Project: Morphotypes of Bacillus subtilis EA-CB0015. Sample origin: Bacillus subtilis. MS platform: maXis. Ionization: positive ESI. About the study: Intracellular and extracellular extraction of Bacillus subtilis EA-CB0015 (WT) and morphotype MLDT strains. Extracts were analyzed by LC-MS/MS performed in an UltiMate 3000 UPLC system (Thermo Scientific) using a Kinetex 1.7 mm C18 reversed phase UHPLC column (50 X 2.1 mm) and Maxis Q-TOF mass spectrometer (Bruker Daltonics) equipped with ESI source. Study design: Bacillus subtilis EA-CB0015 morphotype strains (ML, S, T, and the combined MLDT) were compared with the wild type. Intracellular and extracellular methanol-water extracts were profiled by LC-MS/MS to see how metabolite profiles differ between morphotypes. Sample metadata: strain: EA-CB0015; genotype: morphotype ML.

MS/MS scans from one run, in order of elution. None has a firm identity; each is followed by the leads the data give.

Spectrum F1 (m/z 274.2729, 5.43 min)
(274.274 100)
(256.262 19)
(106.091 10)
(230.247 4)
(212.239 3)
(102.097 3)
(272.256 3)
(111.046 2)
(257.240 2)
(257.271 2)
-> Ion C16H36NO2+, likely [M+H]+ of C16H35NO2; structure open. A better scan would help confirm this.
Peak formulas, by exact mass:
- 212.239 = C14H30N+ loss of C2H6O2
- 230.247 = C14H32NO+ loss of C2H4O
- 256.262 = C16H34NO+ loss of H2O
- 274.274 = C16H36NO2+ precursor
Possible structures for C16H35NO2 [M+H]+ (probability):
- 13% Lauryldiethanolamine, CCCCCCCCCCCCN(CCO)CCO
- 87% not listed

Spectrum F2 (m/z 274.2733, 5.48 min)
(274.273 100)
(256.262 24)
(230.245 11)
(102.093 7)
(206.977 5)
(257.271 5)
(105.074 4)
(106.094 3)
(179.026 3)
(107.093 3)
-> Ion C16H36NO2+, likely [M+H]+ of C16H35NO2; structure open.

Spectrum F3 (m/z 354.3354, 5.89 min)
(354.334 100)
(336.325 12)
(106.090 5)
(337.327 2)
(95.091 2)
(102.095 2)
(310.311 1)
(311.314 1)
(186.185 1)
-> Tentative composition C22H44NO2+. A better scan would help confirm this.
Peak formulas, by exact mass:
- 186.185 = C11H24NO+
- 310.311 = C20H40NO+ loss of C2H4O
- 336.325 = C22H42NO+ loss of H2O
- 354.334 = C22H44NO2+ precursor

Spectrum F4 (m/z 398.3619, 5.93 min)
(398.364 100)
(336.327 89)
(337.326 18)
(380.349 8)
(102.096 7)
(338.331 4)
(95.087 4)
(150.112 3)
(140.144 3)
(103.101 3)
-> Ion C24H48NO3+, likely [M+H]+ of C24H47NO3; structure open.
Peak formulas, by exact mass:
- 336.327 = C22H42NO+ loss of C2H6O2
- 398.364 = C24H48NO3+ precursor
Possible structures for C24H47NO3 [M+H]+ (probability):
- 46% CCCCCC=CCC=CCCCCCCCCN(CCO)CCOCCO
- 54% not listed

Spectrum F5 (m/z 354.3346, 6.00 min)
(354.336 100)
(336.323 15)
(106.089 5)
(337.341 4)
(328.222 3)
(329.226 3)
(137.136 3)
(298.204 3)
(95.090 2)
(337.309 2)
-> Tentative composition C22H44NO2+. A better scan would help confirm this.

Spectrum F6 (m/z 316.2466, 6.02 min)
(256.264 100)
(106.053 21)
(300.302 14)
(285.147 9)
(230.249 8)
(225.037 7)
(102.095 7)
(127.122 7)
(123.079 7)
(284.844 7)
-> Composition C17H34NO4+; not identified further. Class: Carboxylic acids and derivatives. A better scan would help confirm this.
Peak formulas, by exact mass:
- 230.249 = C14H32NO+ loss of C3H2O3

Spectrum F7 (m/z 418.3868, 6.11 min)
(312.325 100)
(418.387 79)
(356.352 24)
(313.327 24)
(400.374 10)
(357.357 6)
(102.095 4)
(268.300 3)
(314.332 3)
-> Tentatively CCCCCCCCCCCCCCCCN(CCOCCO)CCOCCO or a related isomer (C24H51NO4, [M+H]+).
Peak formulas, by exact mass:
- 312.325 = C20H42NO+
- 356.352 = C22H46NO2+ loss of C2H6O2
- 418.387 = C24H52NO4+ precursor
Possible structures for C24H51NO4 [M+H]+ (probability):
- 65% CCCCCCCCCCCCCCCCN(CCOCCO)CCOCCO
- 35% not listed

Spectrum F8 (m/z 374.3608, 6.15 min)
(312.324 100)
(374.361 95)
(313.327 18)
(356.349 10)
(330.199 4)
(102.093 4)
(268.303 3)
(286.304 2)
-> Likely 2-[hexadecyl-[2-(2-hydroxyethoxy)ethyl]amino]ethanol, CCCCCCCCCCCCCCCCN(CCO)CCOCCO or a close isomer (C22H47NO3, [M+H]+). Class: Organonitrogen compounds.
Peak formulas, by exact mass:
- 312.324 = C20H42NO+ loss of C2H6O2
- 374.361 = C22H48NO3+ precursor
Possible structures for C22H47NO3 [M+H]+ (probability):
- 72% 2-[hexadecyl-[2-(2-hydroxyethoxy)ethyl]amino]ethanol, CCCCCCCCCCCCCCCCN(CCO)CCOCCO
- 28% not listed

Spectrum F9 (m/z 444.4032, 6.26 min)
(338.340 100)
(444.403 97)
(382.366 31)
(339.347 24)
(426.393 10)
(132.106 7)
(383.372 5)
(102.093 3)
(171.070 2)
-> Tentatively CCCCCCCCC=CCCCCCCCCN(CCOCCO)CCOCCO or a related isomer (C26H53NO4, [M+H]+).
Peak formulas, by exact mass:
- 338.340 = C22H44NO+
- 382.366 = C24H48NO2+ loss of C2H6O2
- 426.393 = C26H52NO3+ loss of H2O
- 444.403 = C26H54NO4+ precursor
Possible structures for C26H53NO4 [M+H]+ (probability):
- 66% CCCCCCCCC=CCCCCCCCCN(CCOCCO)CCOCCO
- 34% not listed

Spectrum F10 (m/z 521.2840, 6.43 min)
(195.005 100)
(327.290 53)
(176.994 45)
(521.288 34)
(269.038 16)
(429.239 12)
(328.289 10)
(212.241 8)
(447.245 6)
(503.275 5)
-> Tentatively the lipid LPG 17:0 (C23H47O9P, [M+Na]+). This ion alone may not settle the call.
Peak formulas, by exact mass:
- 327.290 = C20H39O3+
- 503.275 = C23H45NaO8P+ loss of H2O
- 521.288 = C23H47NaO9P+ precursor

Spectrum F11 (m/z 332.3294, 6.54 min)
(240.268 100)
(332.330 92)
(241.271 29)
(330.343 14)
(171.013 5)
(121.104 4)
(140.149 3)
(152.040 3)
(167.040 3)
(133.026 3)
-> Likely Benzyl-dimethyl-tetradecylammonium, CCCCCCCCCCCCCC[N+](C)(C)Cc1ccccc1 or a close isomer (C23H42N, [M]+). Class: Benzene and substituted derivatives. A better scan would help confirm this.
Peak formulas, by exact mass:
- 240.268 = C16H34N+ loss of C7H8
- 332.330 = C23H42N+ precursor
Possible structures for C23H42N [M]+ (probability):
- 70% Benzyl-dimethyl-tetradecylammonium, CCCCCCCCCCCCCC[N+](C)(C)Cc1ccccc1
- 3% benzyl-dodecyl-diethylazanium, CCCCCCCCCCCC[N+](CC)(CC)Cc1ccccc1
- 27% not listed

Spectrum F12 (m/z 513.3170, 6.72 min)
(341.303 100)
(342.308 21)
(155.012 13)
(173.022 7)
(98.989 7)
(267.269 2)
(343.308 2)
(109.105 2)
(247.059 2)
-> Likely the lipid LPG 18:0 (C24H49O9P, [M+H]+).
Peak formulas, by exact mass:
- 341.303 = C21H41O3+

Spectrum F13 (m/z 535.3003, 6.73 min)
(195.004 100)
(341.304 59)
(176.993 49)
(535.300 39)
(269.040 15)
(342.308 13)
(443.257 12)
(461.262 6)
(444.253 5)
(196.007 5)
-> Likely the lipid LPG 18:0 (C24H49O9P, [M+Na]+).
Peak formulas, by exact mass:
- 176.993 = C3H7NaO5P+
- 195.004 = C3H9NaO6P+
- 341.304 = C21H41O3+
- 461.262 = C21H43NaO7P+ loss of C3H6O2
- 535.300 = C24H49NaO9P+ precursor

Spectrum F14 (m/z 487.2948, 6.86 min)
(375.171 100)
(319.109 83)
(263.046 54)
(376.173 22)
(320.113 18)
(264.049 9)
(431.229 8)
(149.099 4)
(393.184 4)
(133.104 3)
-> [M+H]+ of C29H43O4P; best candidate, uncertain: CC(C)(C)c1cc2c(c(C(C)(C)C)c1)OP(=O)(O)Oc1c(cc(C(C)(C)C)cc1C(C)(C)C)C2. Class: Organic phosphoric acids and derivatives.
Peak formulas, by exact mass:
- 263.046 = C13H12O4P+
- 319.109 = C17H20O4P+
- 375.171 = C21H28O4P+
Possible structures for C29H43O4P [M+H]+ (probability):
- 58% CC(C)(C)c1cc2c(c(C(C)(C)C)c1)OP(=O)(O)Oc1c(cc(C(C)(C)C)cc1C(C)(C)C)C2
- 42% not listed

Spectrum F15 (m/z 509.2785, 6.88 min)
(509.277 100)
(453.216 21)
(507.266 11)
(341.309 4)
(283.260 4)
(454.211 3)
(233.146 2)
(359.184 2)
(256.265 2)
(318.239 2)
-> Tentative composition C29H43NaO4P+. This ion alone may not settle the call.

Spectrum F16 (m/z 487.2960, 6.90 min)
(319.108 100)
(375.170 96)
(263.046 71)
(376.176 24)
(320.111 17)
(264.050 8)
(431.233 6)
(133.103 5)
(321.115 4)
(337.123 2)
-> [M+H]+ of C29H43O4P; best candidate, uncertain: CC(C)(C)c1cc2c(c(C(C)(C)C)c1)OP(=O)(O)Oc1c(cc(C(C)(C)C)cc1C(C)(C)C)C2. Class: Organic phosphoric acids and derivatives.
Peak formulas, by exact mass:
- 133.103 = C10H13+
- 263.046 = C13H12O4P+
- 319.108 = C17H20O4P+
- 375.170 = C21H28O4P+
- 431.233 = C25H36O4P+ loss of C4H8
Possible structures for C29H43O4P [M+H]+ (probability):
- 52% CC(C)(C)c1cc2c(c(C(C)(C)C)c1)OP(=O)(O)Oc1c(cc(C(C)(C)C)cc1C(C)(C)C)C2
- 4% CC(C)(C)c1ccc2c(C(C)(C)C)c1Cc1c(C(C)(C)C)ccc(c1C(C)(C)C)OP(=O)(O)O2
- 4% COP1(=O)Oc2c(cc(C(C)(C)C)cc2C(C)(C)C)-c2cc(C(C)(C)C)cc(C(C)(C)C)c2O1
- 4% CC(C)(C)c1cc2c(c(C(C)(C)C)c1)Cc1c(cc(C(C)(C)C)cc1C(C)(C)C)OP(=O)(O)O2
- 36% not listed

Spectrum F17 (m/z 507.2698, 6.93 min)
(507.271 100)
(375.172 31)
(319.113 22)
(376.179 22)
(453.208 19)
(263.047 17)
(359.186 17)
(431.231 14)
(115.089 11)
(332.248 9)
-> Tentative composition C29H40NaO6+. This ion alone may not settle the call.

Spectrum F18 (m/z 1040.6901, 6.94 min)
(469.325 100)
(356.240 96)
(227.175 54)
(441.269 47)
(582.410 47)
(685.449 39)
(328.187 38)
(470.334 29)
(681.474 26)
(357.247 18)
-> Tentatively CC(C)CCCCCCCCC(O)CC(=O)NC(CCC(=O)O)C(=O)NC(CC(C)C)C(=O)NC(CC(C)C)C(=O)NC(C(=O)NC(CC(=O)O)C(=O)NC(CC(C)C)C(=O)NC(CC(C)C)C(=O)O)C(C)C or a related isomer (C52H93N7O14, [M+H]+). Class: Carboxylic acids and derivatives.
Possible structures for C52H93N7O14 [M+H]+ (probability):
- 10% CC(C)CCCCCCCCC(O)CC(=O)NC(CCC(=O)O)C(=O)NC(CC(C)C)C(=O)NC(CC(C)C)C(=O)NC(C(=O)NC(CC(=O)O)C(=O)NC(CC(C)C)C(=O)NC(CC(C)C)C(=O)O)C(C)C
- 8% Gageostatin A, CCC(C)CCCCCCCC(O)CC(=O)NC(CCC(=O)O)C(=O)NC(CC(C)C)C(=O)NC(CC(C)C)C(=O)NC(C(=O)NC(CC(=O)O)C(=O)NC(CC(C)C)C(=O)NC(CC(C)C)C(=O)O)C(C)C
- 7% CCCCCCCCCCCC(O)CC(=O)NC(CCC(=O)O)C(=O)NC(CC(C)C)C(=O)NC(CC(C)C)C(=O)NC(C(=O)NC(CC(=O)O)C(=O)NC(CC(C)C)C(=O)NC(CC(C)C)C(=O)O)C(C)C
- 75% not listed

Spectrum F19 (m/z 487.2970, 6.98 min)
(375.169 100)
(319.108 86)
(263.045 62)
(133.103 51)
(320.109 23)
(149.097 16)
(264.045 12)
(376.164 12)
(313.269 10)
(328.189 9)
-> Tentative composition C29H44O4P+. A better scan would help confirm this.

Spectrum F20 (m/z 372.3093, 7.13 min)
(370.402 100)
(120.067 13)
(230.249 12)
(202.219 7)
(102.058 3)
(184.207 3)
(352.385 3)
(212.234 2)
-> Tentative composition C21H42NO4+. Much of the strong signal is not assigned to this ion.

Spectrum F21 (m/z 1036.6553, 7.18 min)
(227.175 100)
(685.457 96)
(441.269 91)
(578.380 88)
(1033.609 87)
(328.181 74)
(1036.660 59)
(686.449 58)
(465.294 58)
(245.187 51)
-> Not annotated.

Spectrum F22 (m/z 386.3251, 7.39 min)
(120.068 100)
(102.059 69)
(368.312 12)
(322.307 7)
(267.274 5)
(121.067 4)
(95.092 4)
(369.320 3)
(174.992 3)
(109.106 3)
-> Composition C22H44NO4+; not identified further. Much of the strong signal is not assigned to this ion.

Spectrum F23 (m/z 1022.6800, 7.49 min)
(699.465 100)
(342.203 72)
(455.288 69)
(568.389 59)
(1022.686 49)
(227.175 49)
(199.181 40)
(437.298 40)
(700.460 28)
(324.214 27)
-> Tentatively [Leu4]Surfactin, CC(C)CCCCCCCC1CC(=O)NC(CCC(=O)O)C(=O)NC(CC(C)C)C(=O)NC(CC(C)C)C(=O)NC(CC(C)C)C(=O)NC(CC(=O)O)C(=O)NC(CC(C)C)C(=O)NC(CC(C)C)C(=O)O1 or a related isomer (C52H91N7O13, [M+H]+). Class: Peptidomimetics.
Peak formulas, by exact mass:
- 199.181 = C11H23N2O+
- 227.175 = C12H23N2O2+
- 1022.686 = C52H92N7O13+ precursor

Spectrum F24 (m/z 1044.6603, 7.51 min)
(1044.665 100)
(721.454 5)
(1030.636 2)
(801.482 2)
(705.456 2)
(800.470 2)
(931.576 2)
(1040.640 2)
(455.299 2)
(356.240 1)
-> Likely Surfactin B, CC(C)CCCCCCCCC1CC(=O)NC(CCC(=O)O)C(=O)NC(CC(C)C)C(=O)NC(CC(C)C)C(=O)NC(C(C)C)C(=O)NC(CC(=O)O)C(=O)NC(CC(C)C)C(=O)NC(CC(C)C)C(=O)O1 or a close isomer (C52H91N7O13, [M+Na]+). A better scan would help confirm this.
Peak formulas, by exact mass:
- 1030.636 = C51H89N7NaO13+ loss of CH2
- 1044.665 = C52H91N7NaO13+ precursor
Possible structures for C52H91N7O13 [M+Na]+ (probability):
- 36% Surfactin B, CC(C)CCCCCCCCC1CC(=O)NC(CCC(=O)O)C(=O)NC(CC(C)C)C(=O)NC(CC(C)C)C(=O)NC(C(C)C)C(=O)NC(CC(=O)O)C(=O)NC(CC(C)C)C(=O)NC(CC(C)C)C(=O)O1
- 5% Surfactin, CCCCCCCCCCCC1CC(=O)NC(CCC(=O)O)C(=O)NC(CC(C)C)C(=O)NC(CC(C)C)C(=O)NC(C(C)C)C(=O)NC(CC(=O)O)C(=O)NC(CC(C)C)C(=O)NC(CC(C)C)C(=O)O1
- 59% not listed

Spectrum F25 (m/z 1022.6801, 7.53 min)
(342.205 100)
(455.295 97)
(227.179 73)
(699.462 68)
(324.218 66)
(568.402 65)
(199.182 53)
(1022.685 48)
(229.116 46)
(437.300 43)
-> Tentatively [Leu4]Surfactin, CC(C)CCCCCCCC1CC(=O)NC(CCC(=O)O)C(=O)NC(CC(C)C)C(=O)NC(CC(C)C)C(=O)NC(CC(C)C)C(=O)NC(CC(=O)O)C(=O)NC(CC(C)C)C(=O)NC(CC(C)C)C(=O)O1 or a related isomer (C52H91N7O13, [M+H]+). Class: Peptidomimetics.
Peak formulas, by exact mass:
- 199.182 = C11H23N2O+
- 227.179 = C17H23+
- 229.116 = C5H17N4O6+
- 1022.685 = C52H92N7O13+ precursor

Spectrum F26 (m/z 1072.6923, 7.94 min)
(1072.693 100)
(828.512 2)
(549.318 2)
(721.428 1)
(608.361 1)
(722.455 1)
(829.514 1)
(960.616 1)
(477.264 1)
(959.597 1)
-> Ion C54H95N7NaO13+, likely [M+Na]+ of C54H95N7O13; structure open. This ion alone may not settle the call.

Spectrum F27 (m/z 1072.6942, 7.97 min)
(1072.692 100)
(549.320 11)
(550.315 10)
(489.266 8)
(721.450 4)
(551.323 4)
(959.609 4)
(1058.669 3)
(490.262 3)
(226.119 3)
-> Ion C54H95N7NaO13+, likely [M+Na]+ of C54H95N7O13; structure open. This ion alone may not settle the call.
Peak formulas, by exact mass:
- 1058.669 = C53H93N7NaO13+ loss of CH2
- 1072.692 = C54H95N7NaO13+ precursor

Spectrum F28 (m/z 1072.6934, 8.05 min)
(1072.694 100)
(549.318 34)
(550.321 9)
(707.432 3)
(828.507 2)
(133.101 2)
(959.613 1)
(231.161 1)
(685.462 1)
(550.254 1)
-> Tentative composition C54H95N7NaO13+.

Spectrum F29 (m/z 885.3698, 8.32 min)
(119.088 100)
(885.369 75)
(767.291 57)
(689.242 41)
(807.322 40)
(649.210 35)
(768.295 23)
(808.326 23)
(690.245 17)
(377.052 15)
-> Tentative composition C53H59O8P2+.
Peak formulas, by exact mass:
- 807.322 = C47H53O8P2+ loss of C6H6
- 885.369 = C53H59O8P2+ precursor

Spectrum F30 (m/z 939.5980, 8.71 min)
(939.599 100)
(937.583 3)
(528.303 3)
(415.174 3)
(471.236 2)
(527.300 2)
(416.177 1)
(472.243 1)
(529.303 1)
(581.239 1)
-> Tentative composition C56H84NaO10+. This ion alone may not settle the call.

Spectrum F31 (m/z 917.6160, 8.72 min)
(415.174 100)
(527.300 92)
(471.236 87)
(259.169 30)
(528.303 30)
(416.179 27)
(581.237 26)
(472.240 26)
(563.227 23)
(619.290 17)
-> [M+H]+ of C56H84O10, probably CC(C)(C)c1cc(CCC(=O)OCC(CO)(COC(=O)CCc2cc(C(C)(C)C)c(O)c(C(C)(C)C)c2)COC(=O)CCc2cc(C(C)(C)C)c(O)c(C(C)(C)C)c2)cc(C(C)(C)C)c1O.
Peak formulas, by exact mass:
- 259.169 = C17H23O2+
- 527.300 = C31H43O7+
- 563.227 = C32H35O9+
- 581.237 = C32H37O10+
- 619.290 = C36H43O9+
Possible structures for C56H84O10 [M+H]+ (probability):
- 72% CC(C)(C)c1cc(CCC(=O)OCC(CO)(COC(=O)CCc2cc(C(C)(C)C)c(O)c(C(C)(C)C)c2)COC(=O)CCc2cc(C(C)(C)C)c(O)c(C(C)(C)C)c2)cc(C(C)(C)C)c1O
- 28% not listed

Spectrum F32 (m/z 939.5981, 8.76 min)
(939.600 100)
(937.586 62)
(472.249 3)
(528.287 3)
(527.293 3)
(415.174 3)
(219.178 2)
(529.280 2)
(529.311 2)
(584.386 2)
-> Tentative composition C56H84NaO10+. This ion alone may not settle the call.

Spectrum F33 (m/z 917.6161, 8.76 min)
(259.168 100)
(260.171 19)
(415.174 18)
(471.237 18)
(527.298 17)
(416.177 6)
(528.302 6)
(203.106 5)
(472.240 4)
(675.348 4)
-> [M+H]+ of C56H84O10; best candidate, uncertain: CC(C)(C)c1cc(CCC(=O)OCC(CO)(COC(=O)CCc2cc(C(C)(C)C)c(O)c(C(C)(C)C)c2)COC(=O)CCc2cc(C(C)(C)C)c(O)c(C(C)(C)C)c2)cc(C(C)(C)C)c1O. A better scan would help confirm this.
Peak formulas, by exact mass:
- 203.106 = C13H15O2+
- 259.168 = C17H23O2+
- 527.298 = C31H43O7+
Possible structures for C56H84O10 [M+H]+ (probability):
- 68% CC(C)(C)c1cc(CCC(=O)OCC(CO)(COC(=O)CCc2cc(C(C)(C)C)c(O)c(C(C)(C)C)c2)COC(=O)CCc2cc(C(C)(C)C)c(O)c(C(C)(C)C)c2)cc(C(C)(C)C)c1O
- 32% not listed

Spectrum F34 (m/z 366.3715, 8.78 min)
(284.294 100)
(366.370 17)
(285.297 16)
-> Tentatively N-cyclohexyloctadecanamide, CCCCCCCCCCCCCCCCCC(=O)NC1CCCCC1 or a related isomer (C24H47NO, [M+H]+).
Peak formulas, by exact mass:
- 284.294 = C18H38NO+ loss of C6H10
- 366.370 = C24H48NO+ precursor
Possible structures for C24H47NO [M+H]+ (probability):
- 66% N-cyclohexyloctadecanamide, CCCCCCCCCCCCCCCCCC(=O)NC1CCCCC1
- 34% not listed
